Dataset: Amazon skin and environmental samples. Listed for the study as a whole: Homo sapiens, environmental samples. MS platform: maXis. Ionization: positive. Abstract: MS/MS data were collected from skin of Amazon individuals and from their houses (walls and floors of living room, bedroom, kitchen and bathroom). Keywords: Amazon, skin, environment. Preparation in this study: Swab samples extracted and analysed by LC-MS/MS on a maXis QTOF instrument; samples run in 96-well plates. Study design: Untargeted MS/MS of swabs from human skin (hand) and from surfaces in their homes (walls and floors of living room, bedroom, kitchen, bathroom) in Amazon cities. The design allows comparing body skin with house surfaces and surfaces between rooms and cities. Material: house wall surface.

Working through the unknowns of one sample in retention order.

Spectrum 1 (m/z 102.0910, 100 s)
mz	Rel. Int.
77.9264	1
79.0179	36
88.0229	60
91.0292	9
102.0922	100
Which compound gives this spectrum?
Tentative composition C5H12NO+. This scan alone may not settle the call.

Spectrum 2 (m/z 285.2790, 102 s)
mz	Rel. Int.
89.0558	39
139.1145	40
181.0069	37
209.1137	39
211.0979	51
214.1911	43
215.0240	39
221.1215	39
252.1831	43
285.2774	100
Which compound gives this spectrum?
Tentative composition C18H37O2+. Some main peaks are unassigned, so the spectrum may be mixed.

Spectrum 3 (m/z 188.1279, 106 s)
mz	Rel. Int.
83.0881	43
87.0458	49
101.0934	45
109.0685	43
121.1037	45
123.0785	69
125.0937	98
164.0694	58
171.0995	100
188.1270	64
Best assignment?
Composition C9H18NO3+; not identified further. Some main peaks are unassigned, so the spectrum may be mixed.

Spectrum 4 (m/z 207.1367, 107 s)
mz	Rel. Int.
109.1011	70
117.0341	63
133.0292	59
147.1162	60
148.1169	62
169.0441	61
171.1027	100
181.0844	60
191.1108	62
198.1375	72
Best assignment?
Tentative composition C13H19O2+. This scan alone may not settle the call. Some main peaks are unassigned, so the spectrum may be mixed.

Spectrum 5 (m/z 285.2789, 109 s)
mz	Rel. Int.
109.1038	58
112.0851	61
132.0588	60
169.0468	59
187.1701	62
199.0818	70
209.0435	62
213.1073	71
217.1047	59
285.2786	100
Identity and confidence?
Tentative composition C18H37O2+. This scan alone may not settle the call. Some main peaks are unassigned, so the spectrum may be mixed.

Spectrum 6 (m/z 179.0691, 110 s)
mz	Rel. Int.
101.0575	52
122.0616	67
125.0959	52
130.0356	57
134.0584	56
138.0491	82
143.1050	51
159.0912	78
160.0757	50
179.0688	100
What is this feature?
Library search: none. No formula scored well.

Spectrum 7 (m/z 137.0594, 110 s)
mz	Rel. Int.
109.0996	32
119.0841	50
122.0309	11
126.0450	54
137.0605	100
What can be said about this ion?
Tentative composition C8H9O2+. This scan alone may not settle the call.

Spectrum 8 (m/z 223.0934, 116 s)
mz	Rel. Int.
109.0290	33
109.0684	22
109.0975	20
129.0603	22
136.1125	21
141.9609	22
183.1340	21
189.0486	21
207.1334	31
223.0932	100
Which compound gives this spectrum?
Tentative composition C10H16NaO4+. This scan alone may not settle the call. Some main peaks are unassigned, so the spectrum may be mixed.

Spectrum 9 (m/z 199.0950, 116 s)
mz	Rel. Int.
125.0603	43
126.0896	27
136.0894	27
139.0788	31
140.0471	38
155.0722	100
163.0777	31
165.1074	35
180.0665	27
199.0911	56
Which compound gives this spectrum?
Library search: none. No formula scored well. Losses from the precursor: H2S to 165.1074. Fragments with one fitting formula: 125.0603 C7H9O2+.

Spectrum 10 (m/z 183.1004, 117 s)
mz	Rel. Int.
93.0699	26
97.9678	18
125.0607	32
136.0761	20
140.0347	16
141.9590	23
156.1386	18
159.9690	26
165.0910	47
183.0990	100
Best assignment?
Tentative composition C8H16NaO3+. This scan alone may not settle the call.

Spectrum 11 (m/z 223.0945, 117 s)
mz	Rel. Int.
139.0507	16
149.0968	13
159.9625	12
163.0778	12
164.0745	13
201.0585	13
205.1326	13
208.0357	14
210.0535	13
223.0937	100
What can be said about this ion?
Tentative composition C10H16NaO4+.

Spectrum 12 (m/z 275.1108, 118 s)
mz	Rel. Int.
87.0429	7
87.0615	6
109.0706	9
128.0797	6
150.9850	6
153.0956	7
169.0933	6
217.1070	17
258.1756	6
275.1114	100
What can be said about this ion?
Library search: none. No formula scored well.

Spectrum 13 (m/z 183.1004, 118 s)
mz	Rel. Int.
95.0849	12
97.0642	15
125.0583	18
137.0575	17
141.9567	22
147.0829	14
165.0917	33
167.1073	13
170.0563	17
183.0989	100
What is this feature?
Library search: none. No formula scored well. Losses from the precursor: C2H6O to 137.0575. Fragments with one fitting formula: 95.0849 C7H11+.

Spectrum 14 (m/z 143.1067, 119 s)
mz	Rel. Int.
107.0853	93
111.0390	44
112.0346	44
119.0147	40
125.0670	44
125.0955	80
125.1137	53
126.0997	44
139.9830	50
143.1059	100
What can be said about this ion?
Fragment formulas: 125.0955 C8H13O+, 107.0853 C8H11+. Likely formula C8H14O2 ([M+H]+, ion C8H15O2+).

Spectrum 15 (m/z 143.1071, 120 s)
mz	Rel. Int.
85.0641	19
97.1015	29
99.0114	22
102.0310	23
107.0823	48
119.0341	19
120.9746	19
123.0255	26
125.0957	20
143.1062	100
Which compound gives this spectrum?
Composition C8H15O2+; not identified further.

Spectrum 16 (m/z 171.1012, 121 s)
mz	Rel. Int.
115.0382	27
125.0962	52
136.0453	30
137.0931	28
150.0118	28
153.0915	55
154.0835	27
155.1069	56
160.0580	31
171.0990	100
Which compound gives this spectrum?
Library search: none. No formula scored well. Losses from the precursor: H2O to 153.0915, CH2O2 to 125.0962, C4H8 to 115.0382. Fragments with one fitting formula: 115.0382 C5H7O3+.

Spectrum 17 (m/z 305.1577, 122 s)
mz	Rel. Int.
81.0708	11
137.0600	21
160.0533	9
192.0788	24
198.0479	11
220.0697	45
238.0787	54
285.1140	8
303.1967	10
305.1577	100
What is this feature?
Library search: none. No formula scored well. Fragments with one fitting formula: 81.0708 C6H9+.

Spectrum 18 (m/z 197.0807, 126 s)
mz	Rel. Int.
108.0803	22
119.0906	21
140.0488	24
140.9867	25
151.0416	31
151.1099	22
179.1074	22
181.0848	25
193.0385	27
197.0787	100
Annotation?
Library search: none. No formula scored well.

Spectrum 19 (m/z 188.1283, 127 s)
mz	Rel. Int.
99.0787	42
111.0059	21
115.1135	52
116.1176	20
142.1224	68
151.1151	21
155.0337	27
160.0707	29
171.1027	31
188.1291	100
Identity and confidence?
Likely formula C9H17NO3 ([M+H]+, ion C9H18NO3+). Some main peaks are unassigned, so the spectrum may be mixed.

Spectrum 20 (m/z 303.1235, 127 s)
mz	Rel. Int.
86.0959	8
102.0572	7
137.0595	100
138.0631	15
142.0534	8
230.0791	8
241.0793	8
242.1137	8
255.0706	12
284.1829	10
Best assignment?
Tentative composition C17H19O5+.

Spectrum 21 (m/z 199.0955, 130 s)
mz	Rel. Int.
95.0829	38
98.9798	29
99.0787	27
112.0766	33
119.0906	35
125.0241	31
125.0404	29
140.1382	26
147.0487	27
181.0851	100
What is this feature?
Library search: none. No formula scored well. Losses from the precursor: H2O to 181.0851. Fragments with one fitting formula: 125.0241 C6H5O3+.

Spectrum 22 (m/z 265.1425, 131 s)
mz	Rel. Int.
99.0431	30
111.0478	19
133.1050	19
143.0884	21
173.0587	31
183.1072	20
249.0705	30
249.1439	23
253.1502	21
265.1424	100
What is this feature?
Tentative composition C15H21O4+. This scan alone may not settle the call. Some main peaks are unassigned, so the spectrum may be mixed.

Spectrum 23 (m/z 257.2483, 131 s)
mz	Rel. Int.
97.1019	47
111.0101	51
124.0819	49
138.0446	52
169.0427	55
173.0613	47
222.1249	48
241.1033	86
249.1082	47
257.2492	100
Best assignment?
Tentative composition C16H33O2+. Some main peaks are unassigned, so the spectrum may be mixed.

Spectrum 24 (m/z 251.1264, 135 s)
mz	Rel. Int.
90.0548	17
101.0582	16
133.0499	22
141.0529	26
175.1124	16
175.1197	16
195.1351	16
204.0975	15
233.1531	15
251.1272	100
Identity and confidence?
Tentative composition C12H20NaO4+. This scan alone may not settle the call.

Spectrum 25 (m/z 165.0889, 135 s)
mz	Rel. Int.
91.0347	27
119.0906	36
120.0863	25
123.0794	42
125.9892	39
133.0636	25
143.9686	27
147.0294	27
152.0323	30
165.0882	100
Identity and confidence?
Tentative composition C8H14NaO2+. This scan alone may not settle the call. Some main peaks are unassigned, so the spectrum may be mixed.

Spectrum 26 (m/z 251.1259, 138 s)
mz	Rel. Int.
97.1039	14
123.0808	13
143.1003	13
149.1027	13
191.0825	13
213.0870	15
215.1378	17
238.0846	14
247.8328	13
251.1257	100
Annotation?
Tentative composition C12H20NaO4+. This scan alone may not settle the call. Some main peaks are unassigned, so the spectrum may be mixed.

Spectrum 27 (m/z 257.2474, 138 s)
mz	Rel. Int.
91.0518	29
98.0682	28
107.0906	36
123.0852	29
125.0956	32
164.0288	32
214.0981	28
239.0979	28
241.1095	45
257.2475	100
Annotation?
Tentative composition C16H33O2+. Some main peaks are unassigned, so the spectrum may be mixed.

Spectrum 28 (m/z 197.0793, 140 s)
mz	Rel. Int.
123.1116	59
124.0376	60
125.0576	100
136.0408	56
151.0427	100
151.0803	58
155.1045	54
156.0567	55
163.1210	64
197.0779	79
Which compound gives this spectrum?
Composition C8H14NaO4+; not identified further. Another ion of the same compound would help confirm this. Some main peaks are unassigned, so the spectrum may be mixed.

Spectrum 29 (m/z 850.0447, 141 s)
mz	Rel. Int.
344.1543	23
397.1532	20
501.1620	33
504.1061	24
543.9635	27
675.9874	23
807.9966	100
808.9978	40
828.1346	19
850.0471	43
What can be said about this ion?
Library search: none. No formula scored well. Losses from the precursor: C3H6 to 807.9966.

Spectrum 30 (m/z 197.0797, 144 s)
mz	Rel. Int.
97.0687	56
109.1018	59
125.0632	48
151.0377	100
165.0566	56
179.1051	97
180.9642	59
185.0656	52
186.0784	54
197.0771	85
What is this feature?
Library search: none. No formula scored well. Losses from the precursor: C2H6O to 151.0377. Fragments with one fitting formula: 109.1018 C8H13+.
